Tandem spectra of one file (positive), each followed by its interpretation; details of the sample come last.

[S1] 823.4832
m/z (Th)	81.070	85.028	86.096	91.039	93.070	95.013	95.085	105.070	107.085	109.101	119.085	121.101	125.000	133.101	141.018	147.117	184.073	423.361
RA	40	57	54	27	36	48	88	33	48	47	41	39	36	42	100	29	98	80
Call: Fragments with one fitting formula: 147.117 C11H15+, 133.101 C10H13+, 121.101 C9H13+, 119.085 C9H11+, 109.101 C8H13+, 107.085 C8H11+, 105.070 C8H9+, 95.085 C7H11+, 95.013 C5H3O2+, 93.070 C7H9+, 91.039 C3H7O3+, 86.096 C5H12N+, 85.028 C4H5O2+, 81.070 C6H9+. Energy setting: 27.5.

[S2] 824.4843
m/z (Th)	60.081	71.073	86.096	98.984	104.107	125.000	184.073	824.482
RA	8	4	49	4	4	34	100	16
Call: Fragments with one fitting formula: 86.096 C5H12N+, 60.081 C3H10N+. Energy setting: 27.5.

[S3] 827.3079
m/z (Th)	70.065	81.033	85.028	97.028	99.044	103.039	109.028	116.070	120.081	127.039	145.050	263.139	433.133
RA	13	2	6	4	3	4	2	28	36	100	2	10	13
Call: Fragments with one fitting formula: 127.039 C6H7O3+, 120.081 C8H10N+, 116.070 C5H10NO2+, 85.028 C4H5O2+, 70.065 C4H8N+. Possible markers: 120.081 (phenylalanine immonium). Energy setting: 27.5.

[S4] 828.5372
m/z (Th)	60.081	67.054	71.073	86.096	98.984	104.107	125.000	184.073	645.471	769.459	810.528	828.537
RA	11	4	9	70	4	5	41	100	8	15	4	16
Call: Likely formula C44H78NO11P ([M+H]+, ion C44H79NO11P+). Likely class: Glycerophospholipids. Energy setting: 27.5.
Fragment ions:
  828.537 C44H79NO11P+ precursor
  810.528 C44H77NO10P+
  184.073 C5H15NO4P+
  125.000 C2H6O4P+
  104.107 C5H14NO+
  98.984 H4O4P+
  86.096 C5H12N+
  67.054 C5H7+
  60.081 C3H10N+
Candidates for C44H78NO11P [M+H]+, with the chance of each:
  CCCCCC=CCC1C(=CC2OC2CCCC(=O)OC(COC(=O)CCCCCCCCCCCCCCC)COP(=O)([O-])OCC[N+](C)(C)C)C(=O)CC1O 0.46
  CCCCCCCCCCCCCCCC(=O)OCC(COP(=O)([O-])OCC[N+](C)(C)C)OC(=O)CCCC=CCC1OC1C=C1C(=O)CC(O)C1CCCCC 0.04
  CCCCCC=CCC1OC1C=C1C(=O)CC(O)C1CCCC(=O)OC(COC(=O)CCCCCCCCCCCCCCC)COP(=O)([O-])OCC[N+](C)(C)C 0.04
  something else 0.46

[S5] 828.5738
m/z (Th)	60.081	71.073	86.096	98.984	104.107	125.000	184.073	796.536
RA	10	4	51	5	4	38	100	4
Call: Ion formula probably C45H83NO10P+. Energy setting: 27.5.
Fragment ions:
  184.073 C5H15NO4P+
  125.000 C2H6O4P+
  98.984 H4O4P+
  86.096 C5H12N+
  60.081 C3H10N+

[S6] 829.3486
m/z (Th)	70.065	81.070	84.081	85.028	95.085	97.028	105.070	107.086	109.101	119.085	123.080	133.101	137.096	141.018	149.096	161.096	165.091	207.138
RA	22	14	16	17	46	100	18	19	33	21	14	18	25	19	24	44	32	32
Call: Fragments with one fitting formula: 165.091 C10H13O2+, 149.096 C10H13O+, 141.018 C6H5O4+, 137.096 C9H13O+, 133.101 C10H13+, 123.080 C8H11O+, 119.085 C9H11+, 109.101 C8H13+, 107.086 C8H11+, 105.070 C8H9+, 97.028 C5H5O2+, 95.085 C7H11+, 85.028 C4H5O2+, 84.081 C5H10N+, 81.070 C6H9+, 70.065 C4H8N+. Possible markers: 84.081 (lysine or pipecolate immonium), 70.065 (proline immonium). Energy setting: 27.5.

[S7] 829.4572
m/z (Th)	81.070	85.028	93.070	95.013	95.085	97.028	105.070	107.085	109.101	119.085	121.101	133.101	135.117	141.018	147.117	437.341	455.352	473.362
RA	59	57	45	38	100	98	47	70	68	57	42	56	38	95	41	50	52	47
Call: Fragments with one fitting formula: 147.117 C11H15+, 141.018 C6H5O4+, 135.117 C10H15+, 133.101 C10H13+, 121.101 C9H13+, 119.085 C9H11+, 109.101 C8H13+, 107.085 C8H11+, 105.070 C8H9+, 97.028 C5H5O2+, 95.085 C7H11+, 95.013 C5H3O2+, 93.070 C7H9+, 85.028 C4H5O2+, 81.070 C6H9+. Energy setting: 27.5.

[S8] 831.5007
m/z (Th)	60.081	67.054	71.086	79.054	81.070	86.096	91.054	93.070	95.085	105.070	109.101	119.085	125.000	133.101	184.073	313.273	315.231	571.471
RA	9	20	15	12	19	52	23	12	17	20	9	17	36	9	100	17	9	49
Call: Fragments with one fitting formula: 133.101 C10H13+, 119.085 C9H11+, 109.101 C8H13+, 105.070 C8H9+, 95.085 C7H11+, 93.070 C7H9+, 91.054 C7H7+, 86.096 C5H12N+, 81.070 C6H9+, 79.054 C6H7+, 71.086 C5H11+, 67.054 C5H7+, 60.081 C3H10N+. Possible markers: 91.054 (benzyl or tropylium). Energy setting: 27.5.

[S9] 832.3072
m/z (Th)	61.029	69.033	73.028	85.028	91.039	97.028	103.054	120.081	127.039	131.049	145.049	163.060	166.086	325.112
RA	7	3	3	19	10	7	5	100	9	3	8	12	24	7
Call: Ion formula probably C33H54NO23+. Energy setting: 27.5.
Fragment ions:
  325.112 C12H21O10+
  166.086 C9H12NO2+
  163.060 C6H11O5+
  145.049 C6H9O4+
  127.039 C6H7O3+
  120.081 C8H10N+
  103.054 C8H7+
  97.028 C5H5O2+
  91.039 C3H7O3+
  85.028 C4H5O2+
  61.029 C2H5O2+

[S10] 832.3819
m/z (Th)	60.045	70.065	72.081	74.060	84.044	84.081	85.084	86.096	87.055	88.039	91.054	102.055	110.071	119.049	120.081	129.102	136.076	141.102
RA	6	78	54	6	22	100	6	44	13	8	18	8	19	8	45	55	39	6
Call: Fragments with one fitting formula: 141.102 C7H13N2O+, 136.076 C8H10NO+, 129.102 C6H13N2O+, 120.081 C8H10N+, 110.071 C5H8N3+, 102.055 C4H8NO2+, 91.054 C7H7+, 88.039 C3H6NO2+, 87.055 C3H7N2O+, 86.096 C5H12N+, 84.081 C5H10N+, 84.044 C4H6NO+, 74.060 C3H8NO+, 72.081 C4H10N+, 70.065 C4H8N+, 60.045 C2H6NO+. Possible markers: 136.076 (tyrosine immonium), 120.081 (phenylalanine immonium), 110.071 (histidine immonium). Energy setting: 27.5.

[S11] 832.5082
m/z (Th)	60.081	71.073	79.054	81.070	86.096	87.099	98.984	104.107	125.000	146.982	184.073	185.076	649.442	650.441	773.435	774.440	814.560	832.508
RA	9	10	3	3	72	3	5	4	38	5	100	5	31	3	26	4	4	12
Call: Losses from the precursor: C3H9N to 773.435. Fragments with one fitting formula: 86.096 C5H12N+, 60.081 C3H10N+. Energy setting: 27.5.

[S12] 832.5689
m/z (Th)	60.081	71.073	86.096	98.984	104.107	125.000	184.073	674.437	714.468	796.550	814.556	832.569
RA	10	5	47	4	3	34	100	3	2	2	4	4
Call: Likely formula C44H82NO11P ([M+H]+, ion C44H83NO11P+). Likely class: Glycerophospholipids. Energy setting: 27.5.
Fragment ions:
  832.569 C44H83NO11P+ precursor
  184.073 C5H15NO4P+
  125.000 C2H6O4P+
  86.096 C5H12N+
  60.081 C3H10N+
Candidates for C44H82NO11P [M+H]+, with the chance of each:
  p-isopgf2-pc, CCCCCCCCCCCCCCCC(=O)OCC(COP(=O)([O-])OCC[N+](C)(C)C)OC(=O)CCCC=CCC1C(O)CC(O)C1C=CC(O)CCCCC 0.11
  CCCCCCCCCCCCCCCC(=O)OC(COC(=O)CCCCCCC1C(O)CC(=O)C1C=CC(O)CCCCC)COP(=O)([O-])OCC[N+](C)(C)C 0.03
  something else 0.86

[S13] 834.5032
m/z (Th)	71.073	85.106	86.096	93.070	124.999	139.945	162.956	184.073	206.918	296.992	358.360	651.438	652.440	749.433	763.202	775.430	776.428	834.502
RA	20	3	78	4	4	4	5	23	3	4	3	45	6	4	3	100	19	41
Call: Ion formula probably C47H74NNaO8P+. Energy setting: 27.5.
Fragment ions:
  834.502 C47H74NNaO8P+ precursor
  776.428 C43H64NNaO8P+
  775.430 C44H65NaO8P+
  93.070 C7H9+
  86.096 C5H12N+

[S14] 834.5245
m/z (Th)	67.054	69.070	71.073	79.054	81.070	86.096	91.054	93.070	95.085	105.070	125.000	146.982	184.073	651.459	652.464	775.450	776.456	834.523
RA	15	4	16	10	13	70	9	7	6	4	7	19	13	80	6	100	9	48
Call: Losses from the precursor: C3H9N to 775.450. Fragments with one fitting formula: 95.085 C7H11+, 93.070 C7H9+, 91.054 C7H7+, 86.096 C5H12N+, 81.070 C6H9+, 79.054 C6H7+, 67.054 C5H7+. Energy setting: 27.5.

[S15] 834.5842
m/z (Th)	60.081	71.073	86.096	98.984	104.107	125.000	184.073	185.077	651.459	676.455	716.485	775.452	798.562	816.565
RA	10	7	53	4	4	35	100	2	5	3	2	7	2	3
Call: A weak lead: PC 36:2;O3, C44H84NO11P, [M+H]+. Energy setting: 27.5.
Fragment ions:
  651.459 C34H68O9P+
  184.073 C5H15NO4P+
  125.000 C2H6O4P+
  86.096 C5H12N+
  60.081 C3H10N+

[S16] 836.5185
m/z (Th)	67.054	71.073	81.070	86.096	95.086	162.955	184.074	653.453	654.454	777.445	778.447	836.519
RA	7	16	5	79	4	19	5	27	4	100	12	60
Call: Losses from the precursor: C3H9N to 777.445. Fragments with one fitting formula: 86.096 C5H12N+, 81.070 C6H9+, 67.054 C5H7+. Energy setting: 27.5.

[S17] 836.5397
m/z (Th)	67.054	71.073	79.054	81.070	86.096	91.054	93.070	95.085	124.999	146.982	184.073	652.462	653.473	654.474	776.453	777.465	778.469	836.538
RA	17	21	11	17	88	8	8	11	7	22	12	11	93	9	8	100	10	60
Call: Likely the lipid PC 36:4;O2 (C44H80NO10P, [M+Na]+). Energy setting: 27.5.
Fragment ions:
  836.538 C44H80NNaO10P+ precursor
  777.465 C41H71NaO10P+
  652.462 C41H65O4P+•
  146.982 C2H5NaO4P+
  95.085 C7H11+
  93.070 C7H9+
  91.054 C7H7+
  86.096 C5H12N+
  81.070 C6H9+
  79.054 C6H7+
  67.054 C5H7+

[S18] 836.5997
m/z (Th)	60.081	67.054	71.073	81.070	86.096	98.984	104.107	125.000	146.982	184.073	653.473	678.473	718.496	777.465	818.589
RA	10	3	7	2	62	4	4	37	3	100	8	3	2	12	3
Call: Fragments with one fitting formula: 86.096 C5H12N+, 60.081 C3H10N+. Energy setting: 27.5.

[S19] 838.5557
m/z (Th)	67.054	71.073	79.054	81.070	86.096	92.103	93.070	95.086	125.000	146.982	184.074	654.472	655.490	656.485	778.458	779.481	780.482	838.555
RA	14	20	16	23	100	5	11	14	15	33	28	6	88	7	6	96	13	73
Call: Losses from the precursor: C3H9N to 779.481. Fragments with one fitting formula: 95.086 C7H11+, 93.070 C7H9+, 86.096 C5H12N+, 81.070 C6H9+, 79.054 C6H7+, 67.054 C5H7+. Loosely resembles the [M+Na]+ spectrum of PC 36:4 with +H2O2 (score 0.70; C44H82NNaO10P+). Energy setting: 27.5.

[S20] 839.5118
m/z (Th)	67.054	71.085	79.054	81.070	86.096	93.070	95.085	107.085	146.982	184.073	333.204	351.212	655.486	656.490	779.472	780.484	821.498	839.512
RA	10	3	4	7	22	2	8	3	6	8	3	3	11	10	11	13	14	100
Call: Losses from the precursor: H2O to 821.498. Fragments with one fitting formula: 107.085 C8H11+, 95.085 C7H11+, 93.070 C7H9+, 86.096 C5H12N+, 81.070 C6H9+, 79.054 C6H7+, 71.085 C5H11+, 67.054 C5H7+. Energy setting: 27.5.

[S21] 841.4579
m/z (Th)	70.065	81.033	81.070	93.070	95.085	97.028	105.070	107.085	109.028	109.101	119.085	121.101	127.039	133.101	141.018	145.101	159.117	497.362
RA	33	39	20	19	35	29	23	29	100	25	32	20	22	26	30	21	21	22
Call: Fragments with one fitting formula: 159.117 C12H15+, 145.101 C11H13+, 141.018 C6H5O4+, 133.101 C10H13+, 127.039 C6H7O3+, 121.101 C9H13+, 119.085 C9H11+, 109.101 C8H13+, 109.028 C6H5O2+, 107.085 C8H11+, 105.070 C8H9+, 97.028 C5H5O2+, 95.085 C7H11+, 93.070 C7H9+, 81.070 C6H9+, 81.033 C5H5O+, 70.065 C4H8N+. Possible markers: 70.065 (proline immonium). Energy setting: 27.5.

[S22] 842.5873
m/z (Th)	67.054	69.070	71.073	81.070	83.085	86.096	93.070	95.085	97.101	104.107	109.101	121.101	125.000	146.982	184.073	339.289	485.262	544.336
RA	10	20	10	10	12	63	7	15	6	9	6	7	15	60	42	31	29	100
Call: Fragments with one fitting formula: 121.101 C9H13+, 109.101 C8H13+, 104.107 C5H14NO+, 97.101 C7H13+, 95.085 C7H11+, 93.070 C7H9+, 86.096 C5H12N+, 83.085 C6H11+, 81.070 C6H9+, 69.070 C5H9+, 67.054 C5H7+. Energy setting: 27.5.

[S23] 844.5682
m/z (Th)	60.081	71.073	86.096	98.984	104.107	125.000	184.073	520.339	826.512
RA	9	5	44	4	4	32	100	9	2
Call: Fragments with one fitting formula: 86.096 C5H12N+, 60.081 C3H10N+. Energy setting: 27.5.

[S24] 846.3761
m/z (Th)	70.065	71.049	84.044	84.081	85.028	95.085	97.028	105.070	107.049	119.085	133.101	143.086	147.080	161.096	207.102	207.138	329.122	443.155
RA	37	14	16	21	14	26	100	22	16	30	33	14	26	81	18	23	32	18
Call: Fragments with one fitting formula: 143.086 C11H11+, 133.101 C10H13+, 119.085 C9H11+, 107.049 C7H7O+, 105.070 C8H9+, 97.028 C5H5O2+, 95.085 C7H11+, 85.028 C4H5O2+, 84.081 C5H10N+, 84.044 C4H6NO+, 71.049 C4H7O+, 70.065 C4H8N+. Possible markers: 84.081 (lysine or pipecolate immonium), 84.044 (glutamate or glutamine fragment), 70.065 (proline immonium). Energy setting: 27.5.

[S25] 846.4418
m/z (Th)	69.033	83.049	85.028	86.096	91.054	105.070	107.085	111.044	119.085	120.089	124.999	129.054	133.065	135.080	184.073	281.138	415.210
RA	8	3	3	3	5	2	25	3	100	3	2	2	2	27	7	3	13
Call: Fragments with one fitting formula: 135.080 C9H11O+, 119.085 C9H11+, 107.085 C8H11+, 91.054 C7H7+, 69.033 C4H5O+. Energy setting: 27.5.

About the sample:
Study organism: Glycine max
MS platform: Q Exactive
Title: Reference metabolome of Glycine max, several tissues, redundant spectra removed
